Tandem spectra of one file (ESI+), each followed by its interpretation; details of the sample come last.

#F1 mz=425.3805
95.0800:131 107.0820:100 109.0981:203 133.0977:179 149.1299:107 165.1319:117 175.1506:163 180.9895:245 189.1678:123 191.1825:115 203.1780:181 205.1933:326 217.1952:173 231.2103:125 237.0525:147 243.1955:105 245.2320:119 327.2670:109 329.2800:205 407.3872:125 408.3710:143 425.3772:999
Tentative composition C30H49O+. It comes off at 6.7 min.

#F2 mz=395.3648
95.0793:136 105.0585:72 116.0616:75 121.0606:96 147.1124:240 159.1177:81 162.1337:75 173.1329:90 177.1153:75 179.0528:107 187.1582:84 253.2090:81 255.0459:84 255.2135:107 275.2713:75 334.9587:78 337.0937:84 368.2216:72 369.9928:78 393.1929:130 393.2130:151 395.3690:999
Tentative composition C29H47+. A better scan would help confirm this. It comes off at 6.9 min.

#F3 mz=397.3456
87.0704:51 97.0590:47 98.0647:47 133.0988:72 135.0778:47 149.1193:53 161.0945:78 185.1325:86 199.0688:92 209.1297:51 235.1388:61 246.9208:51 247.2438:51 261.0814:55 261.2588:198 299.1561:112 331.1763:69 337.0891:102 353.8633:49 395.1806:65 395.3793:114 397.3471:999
Tentative composition C28H45O+. A better scan would help confirm this. It comes off at 6.8 min.

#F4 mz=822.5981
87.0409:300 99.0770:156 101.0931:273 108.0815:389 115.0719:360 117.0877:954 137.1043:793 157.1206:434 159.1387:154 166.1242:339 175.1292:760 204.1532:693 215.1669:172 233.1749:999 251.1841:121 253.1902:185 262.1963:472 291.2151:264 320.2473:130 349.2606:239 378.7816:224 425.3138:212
Low-mass fragments fit 159.1387 C9H19O2+, 108.0815 C7H10N+. Formula: undetermined. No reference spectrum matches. It comes off at 6.5 min.

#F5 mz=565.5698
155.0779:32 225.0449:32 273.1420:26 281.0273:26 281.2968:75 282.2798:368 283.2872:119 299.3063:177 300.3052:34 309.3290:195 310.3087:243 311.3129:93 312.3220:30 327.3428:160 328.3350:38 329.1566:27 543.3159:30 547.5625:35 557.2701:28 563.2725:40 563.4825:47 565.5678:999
[M+H]+ of C36H72N2O2; a weak lead is N-[2-(hexadecanoylamino)ethyl]octadecanamide, CCCCCCCCCCCCCCCCCC(=O)NCCNC(=O)CCCCCCCCCCCCCCC or something close to it. A better scan would help confirm this. It comes off at 7.3 min.
Ranked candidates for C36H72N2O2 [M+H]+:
  N-[2-(hexadecanoylamino)ethyl]octadecanamide, CCCCCCCCCCCCCCCCCC(=O)NCCNC(=O)CCCCCCCCCCCCCCC, p=69%
  something else, p=31%
Peak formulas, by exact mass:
  281.2968: C18H37N2+
  282.2798: C18H36NO+
  299.3063: C18H39N2O+
  310.3087: C20H40NO+
  312.3220: C20H42NO+
  565.5678: C36H73N2O2+ precursor

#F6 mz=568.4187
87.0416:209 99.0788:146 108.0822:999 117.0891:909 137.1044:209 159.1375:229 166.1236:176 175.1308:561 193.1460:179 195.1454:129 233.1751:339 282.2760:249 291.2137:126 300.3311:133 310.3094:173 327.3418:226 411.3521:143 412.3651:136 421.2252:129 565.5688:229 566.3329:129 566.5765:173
Low-mass fragments fit 166.1236 C10H16NO+. Formula: undetermined. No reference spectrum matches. It comes off at 6.8 min.

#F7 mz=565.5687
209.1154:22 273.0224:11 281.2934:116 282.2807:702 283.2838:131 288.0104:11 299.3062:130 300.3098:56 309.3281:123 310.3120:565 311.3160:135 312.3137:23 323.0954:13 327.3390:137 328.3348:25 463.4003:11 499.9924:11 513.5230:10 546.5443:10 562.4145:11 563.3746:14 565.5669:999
Likely N-[2-(hexadecanoylamino)ethyl]octadecanamide, CCCCCCCCCCCCCCCCCC(=O)NCCNC(=O)CCCCCCCCCCCCCCC or a close isomer (C36H72N2O2, [M+H]+). It comes off at 7.4 min.
Ranked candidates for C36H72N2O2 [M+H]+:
  N-[2-(hexadecanoylamino)ethyl]octadecanamide, CCCCCCCCCCCCCCCCCC(=O)NCCNC(=O)CCCCCCCCCCCCCCC, p=72%
  something else, p=28%
Peak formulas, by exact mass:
  281.2934: C18H37N2+
  282.2807: C18H36NO+
  299.3062: C18H39N2O+
  309.3281: C20H41N2+
  310.3120: C20H40NO+
  327.3390: C20H43N2O+
  565.5669: C36H73N2O2+ precursor

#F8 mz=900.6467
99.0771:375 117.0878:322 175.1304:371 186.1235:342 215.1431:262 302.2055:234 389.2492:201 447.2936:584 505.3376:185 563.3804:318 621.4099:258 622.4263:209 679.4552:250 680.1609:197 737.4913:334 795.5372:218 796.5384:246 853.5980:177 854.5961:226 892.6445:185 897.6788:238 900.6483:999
Precursor loses C2H6O to 854.5961. Formula: undetermined. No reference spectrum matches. It comes off at 6.9 min.

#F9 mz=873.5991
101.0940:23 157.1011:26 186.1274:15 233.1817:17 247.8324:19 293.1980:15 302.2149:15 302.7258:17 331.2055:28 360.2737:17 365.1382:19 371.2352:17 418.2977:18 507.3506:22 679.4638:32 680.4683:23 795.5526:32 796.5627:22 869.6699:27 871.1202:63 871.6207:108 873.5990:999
Precursor loses C6H6 to 795.5526. Low-mass fragments fit 157.1011 C12H13+. Formula: undetermined. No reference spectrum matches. It comes off at 6.7 min.

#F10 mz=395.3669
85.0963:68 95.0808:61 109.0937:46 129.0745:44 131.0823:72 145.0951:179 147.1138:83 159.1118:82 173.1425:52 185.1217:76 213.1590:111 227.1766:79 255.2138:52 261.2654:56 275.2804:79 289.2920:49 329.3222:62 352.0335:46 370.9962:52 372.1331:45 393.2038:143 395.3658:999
Tentative composition C29H47+. A better scan would help confirm this. It comes off at 6.7 min.

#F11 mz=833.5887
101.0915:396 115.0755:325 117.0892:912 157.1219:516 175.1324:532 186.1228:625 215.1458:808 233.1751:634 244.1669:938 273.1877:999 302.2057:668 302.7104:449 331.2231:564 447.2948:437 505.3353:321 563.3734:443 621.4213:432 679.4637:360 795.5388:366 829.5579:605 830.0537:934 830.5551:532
Tentative composition C48H83NO8P+. The selected precursor is its M+1 isotope peak. It comes off at 6.5 min.

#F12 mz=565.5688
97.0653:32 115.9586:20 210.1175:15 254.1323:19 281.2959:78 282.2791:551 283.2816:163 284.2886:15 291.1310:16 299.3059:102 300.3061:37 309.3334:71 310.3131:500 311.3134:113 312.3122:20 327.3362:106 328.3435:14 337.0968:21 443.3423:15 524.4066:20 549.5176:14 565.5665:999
[M+H]+ of C36H72N2O2; a weak lead is N-[2-(hexadecanoylamino)ethyl]octadecanamide, CCCCCCCCCCCCCCCCCC(=O)NCCNC(=O)CCCCCCCCCCCCCCC or something close to it. It comes off at 7.3 min.

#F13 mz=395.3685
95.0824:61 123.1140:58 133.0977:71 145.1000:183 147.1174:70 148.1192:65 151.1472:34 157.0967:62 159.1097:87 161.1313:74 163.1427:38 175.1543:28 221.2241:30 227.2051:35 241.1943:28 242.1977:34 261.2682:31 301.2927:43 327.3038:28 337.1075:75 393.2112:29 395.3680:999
Tentative composition C29H47+. A better scan would help confirm this. It comes off at 6.7 min.

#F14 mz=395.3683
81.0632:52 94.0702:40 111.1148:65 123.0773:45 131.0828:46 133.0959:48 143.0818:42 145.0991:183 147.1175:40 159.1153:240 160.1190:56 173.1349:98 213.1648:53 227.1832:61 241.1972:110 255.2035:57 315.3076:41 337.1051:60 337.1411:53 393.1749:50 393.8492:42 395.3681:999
Tentative composition C29H47+. A better scan would help confirm this. It comes off at 6.5 min.

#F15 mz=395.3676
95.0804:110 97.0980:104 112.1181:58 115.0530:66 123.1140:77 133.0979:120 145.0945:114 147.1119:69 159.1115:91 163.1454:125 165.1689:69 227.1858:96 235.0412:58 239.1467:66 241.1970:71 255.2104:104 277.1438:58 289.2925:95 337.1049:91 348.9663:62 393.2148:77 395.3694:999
Tentative composition C29H47+. A better scan would help confirm this. It comes off at 6.5 min.

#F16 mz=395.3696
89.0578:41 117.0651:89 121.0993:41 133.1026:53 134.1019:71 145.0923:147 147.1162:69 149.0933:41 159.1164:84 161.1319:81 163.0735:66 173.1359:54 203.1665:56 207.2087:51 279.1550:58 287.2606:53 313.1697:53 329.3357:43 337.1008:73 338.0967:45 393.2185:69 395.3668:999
Tentative composition C29H47+. A better scan would help confirm this. It comes off at 6.7 min.

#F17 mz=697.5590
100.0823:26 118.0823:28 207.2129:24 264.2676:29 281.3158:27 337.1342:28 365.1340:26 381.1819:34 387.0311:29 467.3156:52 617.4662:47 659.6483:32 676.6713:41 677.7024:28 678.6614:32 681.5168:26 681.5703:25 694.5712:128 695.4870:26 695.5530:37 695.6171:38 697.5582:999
Tentative composition C44H74NO5+. The selected precursor is its M+1 isotope peak. It comes off at 7.1 min.

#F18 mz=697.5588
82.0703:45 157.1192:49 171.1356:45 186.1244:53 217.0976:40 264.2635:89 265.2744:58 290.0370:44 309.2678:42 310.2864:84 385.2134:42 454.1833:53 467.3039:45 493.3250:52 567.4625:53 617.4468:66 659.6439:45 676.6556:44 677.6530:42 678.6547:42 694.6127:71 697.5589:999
Tentative composition C44H74NO5+. The selected precursor is its M+1 isotope peak. It comes off at 7.1 min.

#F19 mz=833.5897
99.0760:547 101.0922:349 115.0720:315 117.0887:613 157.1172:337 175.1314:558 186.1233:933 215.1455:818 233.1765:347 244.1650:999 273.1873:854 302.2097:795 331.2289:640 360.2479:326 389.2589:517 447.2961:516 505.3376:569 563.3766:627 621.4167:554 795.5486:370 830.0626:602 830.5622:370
A weak lead: PC 40:7, C48H82NO8P, [M+H]+. The selected precursor is its M+1 isotope peak. It comes off at 6.6 min.

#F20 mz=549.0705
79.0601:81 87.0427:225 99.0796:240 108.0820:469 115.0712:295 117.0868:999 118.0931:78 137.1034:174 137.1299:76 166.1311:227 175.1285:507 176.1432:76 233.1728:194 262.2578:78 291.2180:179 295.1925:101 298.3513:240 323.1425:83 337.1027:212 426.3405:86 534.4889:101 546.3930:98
Low-mass fragments fit 108.0820 C7H10N+, 87.0427 C4H7O2+. Formula: undetermined. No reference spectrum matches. It comes off at 6.6 min.

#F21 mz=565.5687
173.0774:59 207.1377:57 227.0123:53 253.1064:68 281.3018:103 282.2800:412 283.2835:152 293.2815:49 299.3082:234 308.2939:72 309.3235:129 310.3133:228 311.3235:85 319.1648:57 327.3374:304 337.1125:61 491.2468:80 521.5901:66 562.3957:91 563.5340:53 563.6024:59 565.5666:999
Composition C36H73N2O2+; not identified further. A better scan would help confirm this. It comes off at 7.3 min.

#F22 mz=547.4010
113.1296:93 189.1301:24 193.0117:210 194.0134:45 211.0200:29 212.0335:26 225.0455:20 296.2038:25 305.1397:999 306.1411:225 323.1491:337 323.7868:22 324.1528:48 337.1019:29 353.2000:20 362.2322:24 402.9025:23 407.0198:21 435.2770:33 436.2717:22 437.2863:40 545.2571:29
[M+H]+ of C33H54O6; a weak lead is Tris(2-ethylhexyl)trimellitate, CCCCC(CC)COC(=O)c1ccc(C(=O)OCC(CC)CCCC)c(C(=O)OCC(CC)CCCC)c1 or something close to it. It comes off at 7.2 min.
Ranked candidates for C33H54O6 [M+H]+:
  Tris(2-ethylhexyl)trimellitate, CCCCC(CC)COC(=O)c1ccc(C(=O)OCC(CC)CCCC)c(C(=O)OCC(CC)CCCC)c1, p=50%
  trioctyl benzene-1,2,4-tricarboxylate, CCCCCCCCOC(=O)c1ccc(C(=O)OCCCCCCCC)c(C(=O)OCCCCCCCC)c1, p=14%
  tris(6-methylheptyl) benzene-1,2,4-tricarboxylate, CC(C)CCCCCOC(=O)c1ccc(C(=O)OCCCCCC(C)C)c(C(=O)OCCCCCC(C)C)c1, p=9%
  trioctan-2-yl benzene-1,2,4-tricarboxylate, CCCCCCC(C)OC(=O)c1ccc(C(=O)OC(C)CCCCCC)c(C(=O)OC(C)CCCCCC)c1, p=4%
  something else, p=23%
Peak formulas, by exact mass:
  193.0117: C9H5O5+
  305.1397: C17H21O5+
  323.1491: C17H23O6+

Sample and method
Species: Homo sapiens
Mass spectrometer: maXis
Study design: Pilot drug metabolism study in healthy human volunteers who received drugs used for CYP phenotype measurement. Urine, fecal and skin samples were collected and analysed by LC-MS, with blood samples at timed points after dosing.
Sample metadata: material: skin; clinical group: healthy
Data set: DrugMetabolism
MassIVE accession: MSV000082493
